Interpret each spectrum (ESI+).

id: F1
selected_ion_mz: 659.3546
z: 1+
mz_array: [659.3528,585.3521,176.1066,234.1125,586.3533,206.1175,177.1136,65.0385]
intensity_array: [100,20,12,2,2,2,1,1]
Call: Precursor loses C2H2O3 to 585.3521. Formula candidates: C36H55N2O5S2+ (score 0.16, explains 100%). Elutes at 323 s.

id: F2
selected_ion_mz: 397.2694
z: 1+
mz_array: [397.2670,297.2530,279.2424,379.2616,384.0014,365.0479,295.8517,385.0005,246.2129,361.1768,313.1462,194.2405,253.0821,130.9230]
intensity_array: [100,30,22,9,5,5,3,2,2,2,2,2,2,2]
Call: Ion formula probably C21H37N2O5+. A better scan would help confirm this. Estimated probability 0.74. Elutes at 324 s.
Fragment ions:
279.2424 C17H31N2O+
297.2530 C17H33N2O2+
397.2670 C21H37N2O5+ (precursor)

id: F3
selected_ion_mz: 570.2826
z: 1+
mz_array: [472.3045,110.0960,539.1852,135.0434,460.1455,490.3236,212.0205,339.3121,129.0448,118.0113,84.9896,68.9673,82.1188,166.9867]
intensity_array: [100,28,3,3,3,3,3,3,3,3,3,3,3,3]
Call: Precursor loses H3PO4 to 472.3045. Low-mass fragments fit 110.0960 C7H12N+. Elutes at 326 s.

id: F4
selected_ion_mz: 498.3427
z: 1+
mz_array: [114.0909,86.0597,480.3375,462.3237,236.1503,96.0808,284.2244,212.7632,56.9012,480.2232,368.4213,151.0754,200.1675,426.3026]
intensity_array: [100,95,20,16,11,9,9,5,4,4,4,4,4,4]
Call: Low-mass fragments fit 114.0909 C6H12NO+, 96.0808 C6H10N+, 86.0597 C4H8NO+. Elutes at 328 s.

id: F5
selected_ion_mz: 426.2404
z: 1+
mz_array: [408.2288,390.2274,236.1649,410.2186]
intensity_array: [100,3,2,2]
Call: Tentatively CC(=CCC1CCCC2(CCCC2C(C)C=CC(O)C=C(Cl)CCO)N1)C(=O)O (C23H36ClNO4, [M+H]+). A better scan would help confirm this. Estimated probability 0.65. Elutes at 329 s.
Fragment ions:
408.2288 C23H35ClNO3+
Chance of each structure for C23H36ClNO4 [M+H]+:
CC(=CCC1CCCC2(CCCC2C(C)C=CC(O)C=C(Cl)CCO)N1)C(=O)O (0.65)
other (0.35)

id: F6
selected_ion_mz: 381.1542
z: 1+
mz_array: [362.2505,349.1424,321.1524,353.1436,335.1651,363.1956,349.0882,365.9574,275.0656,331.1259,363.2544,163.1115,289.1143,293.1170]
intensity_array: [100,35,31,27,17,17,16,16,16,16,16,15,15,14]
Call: Low-mass fragments fit 163.1115 C11H15O+. Elutes at 332 s.

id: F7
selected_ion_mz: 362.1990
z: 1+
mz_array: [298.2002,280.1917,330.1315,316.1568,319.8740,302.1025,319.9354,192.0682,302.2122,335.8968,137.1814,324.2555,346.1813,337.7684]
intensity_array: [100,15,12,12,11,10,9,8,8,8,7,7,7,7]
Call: Precursor loses C2H6O to 316.1568. Formula candidates: C17H32NO5S+ (score 0.28, explains 43%). Elutes at 336 s.

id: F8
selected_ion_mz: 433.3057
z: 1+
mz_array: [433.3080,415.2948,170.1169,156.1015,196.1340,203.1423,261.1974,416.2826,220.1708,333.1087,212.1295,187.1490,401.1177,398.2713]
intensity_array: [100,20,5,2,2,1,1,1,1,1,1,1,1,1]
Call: Precursor loses H2O to 415.2948. Formula candidates: C25H41N2O4+ (score 0.94, explains 49%). If right, neutral C25H40N2O4, [M+H]+. Under C25H41N2O4+: assigned ions: 415.2948 C25H39N2O3+, 203.1423 C14H19O+, 170.1169 C9H16NO2+, 156.1015 C8H14NO2+. Elutes at 345 s.

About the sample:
Source given for the study: environmental samples
MS platform: LTQ Orbitrap Elite
Study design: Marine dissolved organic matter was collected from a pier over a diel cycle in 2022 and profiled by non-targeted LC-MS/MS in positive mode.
Sample: setting: coastal pier, diel sampling; method: positive mode DDA LC-MS/MS, LTQ Orbitrap Elite; extract: PPL solid-phase extraction; material: seawater dissolved organic matter
Data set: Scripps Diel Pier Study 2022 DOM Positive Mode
